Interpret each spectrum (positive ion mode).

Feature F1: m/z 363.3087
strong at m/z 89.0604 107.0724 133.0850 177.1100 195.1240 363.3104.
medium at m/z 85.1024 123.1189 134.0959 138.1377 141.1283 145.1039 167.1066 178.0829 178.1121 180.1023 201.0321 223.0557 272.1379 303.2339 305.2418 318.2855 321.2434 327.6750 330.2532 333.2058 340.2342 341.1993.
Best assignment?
Ion formula probably C20H43O5+. A better scan would help confirm this. Much of the strong signal is not assigned to this ion. Elutes at 6.9 min.

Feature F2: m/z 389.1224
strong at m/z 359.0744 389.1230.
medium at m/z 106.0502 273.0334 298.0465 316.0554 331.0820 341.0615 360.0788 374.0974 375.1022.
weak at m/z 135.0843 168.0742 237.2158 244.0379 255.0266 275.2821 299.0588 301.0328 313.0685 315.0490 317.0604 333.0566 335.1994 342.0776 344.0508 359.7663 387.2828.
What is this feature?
Likely formula C20H20O8 ([M+H]+, ion C20H21O8+). Likely class: Flavonoids. Elutes at 7.0 min.
Peak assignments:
- 298.0465 C16H10O6+•
- 301.0328 C15H9O7+ (C5H12O lost)
- 313.0685 C17H13O6+ (C3H8O2 lost)
- 315.0490 C16H11O7+ (C4H10O lost)
- 316.0554 C16H12O7+•
- 331.0820 C17H15O7+ (C3H6O lost)
- 359.0744 C18H15O8+ (C2H6 lost)
- 374.0974 C19H18O8+•
- 389.1230 C20H21O8+ precursor

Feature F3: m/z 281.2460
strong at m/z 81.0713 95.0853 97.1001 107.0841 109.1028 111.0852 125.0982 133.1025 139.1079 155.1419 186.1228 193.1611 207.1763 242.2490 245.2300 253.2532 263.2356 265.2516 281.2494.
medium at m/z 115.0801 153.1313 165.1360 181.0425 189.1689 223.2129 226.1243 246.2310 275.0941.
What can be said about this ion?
Composition C18H33O2+; not identified further. A better scan would help confirm this. Much of the strong signal is not assigned to this ion. Elutes at 7.0 min.

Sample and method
Species: Homo sapiens
Instrument: maXis
Material: skin of right hand
Dataset: Amazon urbanization skin and environmental samples
